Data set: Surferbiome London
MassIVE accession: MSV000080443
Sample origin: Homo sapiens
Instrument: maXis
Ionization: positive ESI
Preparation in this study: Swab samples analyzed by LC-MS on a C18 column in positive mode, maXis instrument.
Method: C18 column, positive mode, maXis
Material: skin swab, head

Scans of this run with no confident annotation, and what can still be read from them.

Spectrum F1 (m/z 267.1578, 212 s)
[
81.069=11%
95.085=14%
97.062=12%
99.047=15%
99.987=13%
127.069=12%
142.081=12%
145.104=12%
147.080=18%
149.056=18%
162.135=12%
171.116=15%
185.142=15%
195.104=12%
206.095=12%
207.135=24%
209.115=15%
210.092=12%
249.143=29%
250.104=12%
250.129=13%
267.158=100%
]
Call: Ion formula probably C15H23O4+. This scan alone may not settle the call.

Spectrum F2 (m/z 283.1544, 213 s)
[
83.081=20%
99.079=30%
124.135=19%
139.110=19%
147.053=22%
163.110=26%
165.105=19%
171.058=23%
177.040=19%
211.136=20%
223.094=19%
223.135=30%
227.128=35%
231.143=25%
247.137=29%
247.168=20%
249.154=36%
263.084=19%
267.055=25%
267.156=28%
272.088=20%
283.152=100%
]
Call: Ion formula probably C15H23O5+. Much of the strong signal is not assigned to this ion.

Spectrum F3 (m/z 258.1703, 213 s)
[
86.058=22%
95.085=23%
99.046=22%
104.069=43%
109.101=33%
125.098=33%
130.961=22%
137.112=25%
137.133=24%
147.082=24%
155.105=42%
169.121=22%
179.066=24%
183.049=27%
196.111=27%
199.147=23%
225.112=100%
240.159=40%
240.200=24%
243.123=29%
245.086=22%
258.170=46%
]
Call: Ion formula probably C13H24NO4+. Much of the strong signal is not assigned to this ion.

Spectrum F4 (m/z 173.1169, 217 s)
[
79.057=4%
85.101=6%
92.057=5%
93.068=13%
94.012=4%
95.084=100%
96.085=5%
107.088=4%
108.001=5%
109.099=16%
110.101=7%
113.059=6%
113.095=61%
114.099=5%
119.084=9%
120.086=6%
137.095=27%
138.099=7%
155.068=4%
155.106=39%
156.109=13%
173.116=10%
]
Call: The ion is C9H17O3+. This scan alone may not settle the call. Much of the strong signal is not assigned to this ion.

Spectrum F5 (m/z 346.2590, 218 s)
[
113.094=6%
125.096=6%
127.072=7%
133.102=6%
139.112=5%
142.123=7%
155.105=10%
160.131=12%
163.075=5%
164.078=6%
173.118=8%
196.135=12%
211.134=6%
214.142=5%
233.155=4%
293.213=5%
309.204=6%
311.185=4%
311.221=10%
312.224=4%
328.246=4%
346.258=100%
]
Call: Ion formula probably C18H36NO5+. This scan alone may not settle the call.

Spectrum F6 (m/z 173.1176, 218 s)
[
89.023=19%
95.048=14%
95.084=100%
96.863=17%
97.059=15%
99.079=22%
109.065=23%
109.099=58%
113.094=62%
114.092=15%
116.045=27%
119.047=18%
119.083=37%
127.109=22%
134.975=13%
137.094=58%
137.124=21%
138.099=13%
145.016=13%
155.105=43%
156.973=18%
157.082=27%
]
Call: The ion is C9H17O3+. This scan alone may not settle the call. Much of the strong signal is not assigned to this ion.

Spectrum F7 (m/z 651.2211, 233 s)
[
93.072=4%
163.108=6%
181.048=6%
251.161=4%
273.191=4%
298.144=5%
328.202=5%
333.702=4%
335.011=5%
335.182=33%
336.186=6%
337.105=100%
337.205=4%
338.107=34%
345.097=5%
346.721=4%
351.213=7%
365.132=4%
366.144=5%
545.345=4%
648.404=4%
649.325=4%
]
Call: Ion formula probably C36H36NaO10+. Estimated probability 0.65.
Peaks:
- m/z 163.108 C9H16NaO+
- m/z 181.048 C9H9O4+
- m/z 251.161 C13H24NaO3+
- m/z 337.105 C20H17O5+
- m/z 345.097 C18H17O7+

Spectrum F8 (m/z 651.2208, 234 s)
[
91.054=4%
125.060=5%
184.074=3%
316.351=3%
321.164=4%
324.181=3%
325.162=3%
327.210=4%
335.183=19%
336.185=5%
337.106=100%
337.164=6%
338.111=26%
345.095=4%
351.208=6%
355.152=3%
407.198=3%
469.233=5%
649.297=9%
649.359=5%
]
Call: Ion formula probably C36H36NaO10+. Estimated probability 0.57.
Peaks:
- m/z 125.060 C7H9O2+
- m/z 321.164 C25H21+
- m/z 337.106 C20H17O5+
- m/z 337.164 C18H25O6+

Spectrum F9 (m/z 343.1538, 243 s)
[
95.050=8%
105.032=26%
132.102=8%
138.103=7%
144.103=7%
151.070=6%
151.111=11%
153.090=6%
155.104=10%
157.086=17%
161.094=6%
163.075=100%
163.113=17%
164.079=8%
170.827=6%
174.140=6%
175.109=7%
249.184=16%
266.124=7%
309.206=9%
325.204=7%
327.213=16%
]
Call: [M+H]+ of C20H22O5; probably Di(propylene glycol) dibenzoate, CC(COCC(C)OC(=O)c1ccccc1)OC(=O)c1ccccc1 or a near isomer. Estimated probability 0.74.
Candidates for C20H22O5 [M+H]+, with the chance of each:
- Di(propylene glycol) dibenzoate, CC(COCC(C)OC(=O)c1ccccc1)OC(=O)c1ccccc1, p=0.43
- 3-(3-benzoyloxypropoxy)propyl benzoate, O=C(OCCCOCCCOC(=O)c1ccccc1)c1ccccc1, p=0.07
- 2-(2-benzoyloxypropoxy)propyl benzoate, CC(COC(=O)c1ccccc1)OCC(C)OC(=O)c1ccccc1, p=0.07
- none of these, p=0.43
Peaks:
- m/z 151.111 C10H15O+
- m/z 153.090 C9H13O2+
- m/z 157.086 C8H13O3+
- m/z 163.075 C10H11O2+

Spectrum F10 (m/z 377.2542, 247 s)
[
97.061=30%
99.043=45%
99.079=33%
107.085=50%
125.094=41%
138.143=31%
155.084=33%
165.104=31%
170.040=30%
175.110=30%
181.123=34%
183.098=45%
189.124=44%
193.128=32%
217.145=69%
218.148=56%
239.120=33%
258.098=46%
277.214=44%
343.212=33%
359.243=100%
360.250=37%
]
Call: The ion is C19H37O7+. This scan alone may not settle the call. Much of the strong signal is not assigned to this ion.

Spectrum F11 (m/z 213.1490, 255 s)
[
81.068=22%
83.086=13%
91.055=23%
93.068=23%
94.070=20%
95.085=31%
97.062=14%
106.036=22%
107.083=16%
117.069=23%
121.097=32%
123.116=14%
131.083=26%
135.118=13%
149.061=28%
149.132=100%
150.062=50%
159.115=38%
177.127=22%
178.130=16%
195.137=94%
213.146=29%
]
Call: The ion is C12H21O3+. This scan alone may not settle the call.

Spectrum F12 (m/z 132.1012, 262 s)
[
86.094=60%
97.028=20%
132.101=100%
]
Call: Ion formula probably C6H14NO2+. This scan alone may not settle the call.

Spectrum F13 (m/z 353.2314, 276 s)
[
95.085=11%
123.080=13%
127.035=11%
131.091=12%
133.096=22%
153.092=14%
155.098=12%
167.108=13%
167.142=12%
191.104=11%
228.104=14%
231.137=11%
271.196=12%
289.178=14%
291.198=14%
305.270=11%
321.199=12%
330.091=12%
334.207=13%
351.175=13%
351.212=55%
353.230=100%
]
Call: Ion formula probably C20H33O5+. This spectrum alone may not be enough to confirm it. Much of the strong signal is not assigned to this ion.

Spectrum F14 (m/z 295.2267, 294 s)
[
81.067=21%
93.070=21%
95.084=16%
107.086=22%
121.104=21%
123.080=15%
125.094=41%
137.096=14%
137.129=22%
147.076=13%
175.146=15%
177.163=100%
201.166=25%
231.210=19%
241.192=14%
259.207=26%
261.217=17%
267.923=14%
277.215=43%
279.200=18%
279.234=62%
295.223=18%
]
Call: The ion is C18H31O3+.

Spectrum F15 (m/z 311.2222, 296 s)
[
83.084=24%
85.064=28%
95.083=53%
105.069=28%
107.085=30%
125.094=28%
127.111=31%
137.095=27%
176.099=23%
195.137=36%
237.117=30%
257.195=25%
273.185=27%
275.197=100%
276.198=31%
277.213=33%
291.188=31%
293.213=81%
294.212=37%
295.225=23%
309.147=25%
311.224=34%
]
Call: Ion formula probably C18H31O4+.

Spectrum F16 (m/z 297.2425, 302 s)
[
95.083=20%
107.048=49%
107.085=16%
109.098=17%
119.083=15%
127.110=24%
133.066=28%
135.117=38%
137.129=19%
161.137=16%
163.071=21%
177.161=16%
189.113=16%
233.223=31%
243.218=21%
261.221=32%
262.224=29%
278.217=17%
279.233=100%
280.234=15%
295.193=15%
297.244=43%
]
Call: The ion is C18H33O3+. Much of the strong signal is not assigned to this ion.

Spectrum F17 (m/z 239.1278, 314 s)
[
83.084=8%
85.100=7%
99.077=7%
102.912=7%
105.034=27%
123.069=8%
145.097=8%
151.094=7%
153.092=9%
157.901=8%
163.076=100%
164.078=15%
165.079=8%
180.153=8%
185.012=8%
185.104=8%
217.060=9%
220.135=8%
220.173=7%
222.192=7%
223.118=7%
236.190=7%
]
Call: The ion is C13H19O4+. This scan alone may not settle the call.

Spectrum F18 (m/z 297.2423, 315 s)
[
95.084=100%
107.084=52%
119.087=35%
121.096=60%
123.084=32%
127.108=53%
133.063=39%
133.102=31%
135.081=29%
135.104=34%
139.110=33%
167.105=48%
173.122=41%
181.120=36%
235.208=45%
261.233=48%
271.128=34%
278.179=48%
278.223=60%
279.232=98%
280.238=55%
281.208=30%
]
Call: Ion formula probably C18H33O3+. Much of the strong signal is not assigned to this ion.

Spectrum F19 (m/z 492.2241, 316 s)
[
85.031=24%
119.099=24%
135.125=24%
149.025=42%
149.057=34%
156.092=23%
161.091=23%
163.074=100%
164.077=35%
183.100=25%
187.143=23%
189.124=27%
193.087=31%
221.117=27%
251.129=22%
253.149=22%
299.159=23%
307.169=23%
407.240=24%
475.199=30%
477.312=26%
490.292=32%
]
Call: Low-mass fragments fit 161.091 C6H13N2O3+.

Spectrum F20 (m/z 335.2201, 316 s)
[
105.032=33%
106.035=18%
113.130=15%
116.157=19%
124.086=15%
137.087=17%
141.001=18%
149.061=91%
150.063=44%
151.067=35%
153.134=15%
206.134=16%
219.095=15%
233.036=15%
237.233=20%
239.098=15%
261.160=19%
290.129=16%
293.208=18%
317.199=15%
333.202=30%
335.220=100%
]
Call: The ion is C18H32NaO4+. This ion alone may not settle the call.

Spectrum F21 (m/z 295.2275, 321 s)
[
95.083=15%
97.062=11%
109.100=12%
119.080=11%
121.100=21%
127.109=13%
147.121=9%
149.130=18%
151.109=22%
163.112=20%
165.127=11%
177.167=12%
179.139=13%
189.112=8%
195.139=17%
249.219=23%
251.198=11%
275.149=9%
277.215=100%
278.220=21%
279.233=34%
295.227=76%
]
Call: The ion is C18H31O3+.

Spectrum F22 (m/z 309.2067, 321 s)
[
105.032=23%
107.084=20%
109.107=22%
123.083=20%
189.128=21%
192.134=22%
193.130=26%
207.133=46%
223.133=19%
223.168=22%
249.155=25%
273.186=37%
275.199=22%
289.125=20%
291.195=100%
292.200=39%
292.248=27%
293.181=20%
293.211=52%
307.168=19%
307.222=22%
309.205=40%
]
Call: The ion is C18H29O4+. Much of the strong signal is not assigned to this ion.
